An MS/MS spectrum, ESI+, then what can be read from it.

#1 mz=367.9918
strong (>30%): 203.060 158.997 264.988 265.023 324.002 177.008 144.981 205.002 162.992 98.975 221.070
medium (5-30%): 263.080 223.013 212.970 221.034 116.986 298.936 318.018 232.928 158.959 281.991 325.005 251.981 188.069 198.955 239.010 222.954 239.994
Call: Reads as iron adduct ion (FeC9H14NO11+). A better scan would help confirm this. (p = 0.78). Observed at 28 s.

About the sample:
Sample origin: Mus musculus
MS platform: Q Exactive
Time: 10 weeks
Material: blood plasma
Project: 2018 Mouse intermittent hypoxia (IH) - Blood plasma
